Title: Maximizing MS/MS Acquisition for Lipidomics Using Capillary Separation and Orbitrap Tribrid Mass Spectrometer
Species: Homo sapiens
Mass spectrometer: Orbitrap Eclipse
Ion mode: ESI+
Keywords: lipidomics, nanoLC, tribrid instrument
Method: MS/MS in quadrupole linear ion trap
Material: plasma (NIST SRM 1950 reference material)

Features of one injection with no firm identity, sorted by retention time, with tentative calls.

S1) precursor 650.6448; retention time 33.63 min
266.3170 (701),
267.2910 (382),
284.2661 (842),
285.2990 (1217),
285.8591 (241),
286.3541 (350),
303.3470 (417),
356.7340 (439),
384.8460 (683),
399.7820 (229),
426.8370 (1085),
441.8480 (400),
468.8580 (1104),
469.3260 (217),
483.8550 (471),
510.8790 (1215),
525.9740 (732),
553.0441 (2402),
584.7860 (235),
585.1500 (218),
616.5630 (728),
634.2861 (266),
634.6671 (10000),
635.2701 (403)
Ion formula probably C42H84NO3+. This scan alone may not settle the call. Much of the strong signal is not assigned to this ion.

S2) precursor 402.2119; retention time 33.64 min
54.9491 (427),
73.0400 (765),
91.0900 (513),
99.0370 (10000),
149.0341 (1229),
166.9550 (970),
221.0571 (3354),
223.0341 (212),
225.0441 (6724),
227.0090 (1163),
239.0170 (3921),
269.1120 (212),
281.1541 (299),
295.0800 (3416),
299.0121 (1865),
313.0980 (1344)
Likely siloxane background ion. This scan alone may not settle the call. (p = 0.93)

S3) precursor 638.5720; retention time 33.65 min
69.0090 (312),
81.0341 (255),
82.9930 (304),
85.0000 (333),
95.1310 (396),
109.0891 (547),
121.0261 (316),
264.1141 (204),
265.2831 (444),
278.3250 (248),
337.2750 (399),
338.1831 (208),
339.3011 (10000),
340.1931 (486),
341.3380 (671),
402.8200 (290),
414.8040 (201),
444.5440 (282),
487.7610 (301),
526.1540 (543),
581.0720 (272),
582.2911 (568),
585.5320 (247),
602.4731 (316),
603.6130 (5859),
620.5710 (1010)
Ion formula probably C39H76NO5+. Much of the strong signal is not assigned to this ion.

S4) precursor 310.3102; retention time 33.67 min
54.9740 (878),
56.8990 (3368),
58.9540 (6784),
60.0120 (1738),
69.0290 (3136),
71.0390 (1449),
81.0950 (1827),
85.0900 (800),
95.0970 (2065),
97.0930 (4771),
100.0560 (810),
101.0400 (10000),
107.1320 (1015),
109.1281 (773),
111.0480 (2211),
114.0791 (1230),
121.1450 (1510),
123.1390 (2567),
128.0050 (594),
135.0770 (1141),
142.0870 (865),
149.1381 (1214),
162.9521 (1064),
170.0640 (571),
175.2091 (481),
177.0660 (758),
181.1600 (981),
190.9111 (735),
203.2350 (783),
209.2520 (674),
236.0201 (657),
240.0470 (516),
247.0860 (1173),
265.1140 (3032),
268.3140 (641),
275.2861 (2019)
Ion formula probably C20H40NO+. Much of the strong signal is not assigned to this ion.

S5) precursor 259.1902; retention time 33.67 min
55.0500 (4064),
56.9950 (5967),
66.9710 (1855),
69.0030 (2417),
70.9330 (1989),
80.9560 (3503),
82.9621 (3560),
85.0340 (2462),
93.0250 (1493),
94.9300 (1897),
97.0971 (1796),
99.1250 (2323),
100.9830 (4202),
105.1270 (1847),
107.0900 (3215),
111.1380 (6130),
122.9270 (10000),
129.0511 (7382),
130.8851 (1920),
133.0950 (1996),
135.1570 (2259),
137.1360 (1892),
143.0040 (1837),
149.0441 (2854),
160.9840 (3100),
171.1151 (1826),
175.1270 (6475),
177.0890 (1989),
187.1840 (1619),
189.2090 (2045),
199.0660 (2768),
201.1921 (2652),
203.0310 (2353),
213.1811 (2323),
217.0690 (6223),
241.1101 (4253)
Ion formula probably C14H27O4+. Much of the strong signal is not assigned to this ion.

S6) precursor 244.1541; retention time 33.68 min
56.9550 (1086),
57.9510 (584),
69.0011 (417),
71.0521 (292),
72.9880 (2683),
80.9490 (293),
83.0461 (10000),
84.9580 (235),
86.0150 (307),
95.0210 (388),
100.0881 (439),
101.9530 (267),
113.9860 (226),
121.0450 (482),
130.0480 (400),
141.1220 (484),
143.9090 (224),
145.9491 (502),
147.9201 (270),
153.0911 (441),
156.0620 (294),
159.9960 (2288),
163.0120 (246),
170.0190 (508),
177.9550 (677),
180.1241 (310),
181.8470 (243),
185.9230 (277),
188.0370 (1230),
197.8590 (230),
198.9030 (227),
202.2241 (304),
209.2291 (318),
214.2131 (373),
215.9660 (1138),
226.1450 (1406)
Ion formula probably C12H22NO4+. Much of the strong signal is not assigned to this ion.

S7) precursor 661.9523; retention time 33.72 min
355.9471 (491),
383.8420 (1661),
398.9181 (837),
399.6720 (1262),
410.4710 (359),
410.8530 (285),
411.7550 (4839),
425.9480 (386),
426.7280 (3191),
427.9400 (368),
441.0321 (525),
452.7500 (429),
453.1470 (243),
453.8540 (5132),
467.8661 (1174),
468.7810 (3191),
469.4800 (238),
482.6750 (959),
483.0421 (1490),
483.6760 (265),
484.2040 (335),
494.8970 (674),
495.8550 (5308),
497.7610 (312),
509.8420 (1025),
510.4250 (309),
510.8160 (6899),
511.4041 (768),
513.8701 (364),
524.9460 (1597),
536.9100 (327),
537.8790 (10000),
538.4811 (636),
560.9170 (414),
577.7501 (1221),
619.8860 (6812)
Likely inorganic or metal-containing ion. (p = 0.65)

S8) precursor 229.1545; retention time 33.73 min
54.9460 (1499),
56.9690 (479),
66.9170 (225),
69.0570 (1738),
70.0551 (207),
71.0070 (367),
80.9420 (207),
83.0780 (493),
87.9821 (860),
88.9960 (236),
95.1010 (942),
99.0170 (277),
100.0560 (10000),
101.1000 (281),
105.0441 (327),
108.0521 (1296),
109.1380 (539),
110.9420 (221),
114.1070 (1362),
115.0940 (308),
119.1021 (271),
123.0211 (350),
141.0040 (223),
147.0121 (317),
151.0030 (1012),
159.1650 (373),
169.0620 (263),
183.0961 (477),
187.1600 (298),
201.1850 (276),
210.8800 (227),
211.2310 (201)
Ion formula probably C11H21N2O3+. This scan alone may not settle the call.

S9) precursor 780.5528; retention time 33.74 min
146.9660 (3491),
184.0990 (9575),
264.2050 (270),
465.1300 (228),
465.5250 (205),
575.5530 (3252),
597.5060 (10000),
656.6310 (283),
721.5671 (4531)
Ion formula probably C44H79NO8P+. This scan alone may not settle the call.

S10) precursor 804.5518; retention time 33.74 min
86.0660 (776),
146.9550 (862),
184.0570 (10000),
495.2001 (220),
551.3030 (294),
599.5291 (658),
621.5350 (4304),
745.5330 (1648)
Ion formula probably C44H80NNaO8P+. (p = 0.61)

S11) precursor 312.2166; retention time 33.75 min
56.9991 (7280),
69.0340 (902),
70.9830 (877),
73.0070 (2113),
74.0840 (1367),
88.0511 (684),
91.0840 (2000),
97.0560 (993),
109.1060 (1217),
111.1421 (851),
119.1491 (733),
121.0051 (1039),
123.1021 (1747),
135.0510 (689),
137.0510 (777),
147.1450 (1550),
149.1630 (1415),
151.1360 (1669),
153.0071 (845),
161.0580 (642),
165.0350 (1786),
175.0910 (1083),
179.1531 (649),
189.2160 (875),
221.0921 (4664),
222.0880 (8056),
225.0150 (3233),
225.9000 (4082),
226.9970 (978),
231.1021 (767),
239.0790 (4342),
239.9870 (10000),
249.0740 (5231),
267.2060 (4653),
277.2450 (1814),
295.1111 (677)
Ion formula probably C17H30NO4+. This scan alone may not settle the call. Much of the strong signal is not assigned to this ion.

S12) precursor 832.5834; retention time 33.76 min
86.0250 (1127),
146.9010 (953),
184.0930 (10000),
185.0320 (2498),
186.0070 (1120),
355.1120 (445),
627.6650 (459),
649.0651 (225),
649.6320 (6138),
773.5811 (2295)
The ion is C48H83NO8P+. This scan alone may not settle the call.

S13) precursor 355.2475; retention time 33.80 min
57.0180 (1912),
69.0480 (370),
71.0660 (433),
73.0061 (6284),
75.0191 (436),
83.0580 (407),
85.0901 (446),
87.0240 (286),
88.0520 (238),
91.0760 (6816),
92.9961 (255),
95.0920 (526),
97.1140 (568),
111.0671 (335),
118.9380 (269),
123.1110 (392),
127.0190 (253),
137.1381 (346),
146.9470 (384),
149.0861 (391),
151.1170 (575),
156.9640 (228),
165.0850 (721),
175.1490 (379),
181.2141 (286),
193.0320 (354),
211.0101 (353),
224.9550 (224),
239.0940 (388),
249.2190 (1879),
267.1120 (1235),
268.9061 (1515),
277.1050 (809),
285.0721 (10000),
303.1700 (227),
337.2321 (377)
Ion formula probably C20H35O5+. This ion alone may not settle the call.

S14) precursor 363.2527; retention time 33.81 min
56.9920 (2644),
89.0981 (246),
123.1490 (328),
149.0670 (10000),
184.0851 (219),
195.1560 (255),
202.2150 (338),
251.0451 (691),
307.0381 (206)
Ion formula probably C22H35O4+. This scan alone may not settle the call. Much of the strong signal is not assigned to this ion.

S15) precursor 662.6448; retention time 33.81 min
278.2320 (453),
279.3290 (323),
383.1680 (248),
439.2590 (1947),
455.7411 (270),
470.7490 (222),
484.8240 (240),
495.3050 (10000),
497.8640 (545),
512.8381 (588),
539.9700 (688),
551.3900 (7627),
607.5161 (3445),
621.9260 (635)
Ion formula probably C43H84NO3+. This scan alone may not settle the call. Much of the strong signal is not assigned to this ion.

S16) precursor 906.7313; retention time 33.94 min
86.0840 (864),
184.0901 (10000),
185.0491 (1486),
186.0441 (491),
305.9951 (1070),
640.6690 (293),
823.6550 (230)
Ion formula probably C54H101NO7P+. This scan alone may not settle the call.
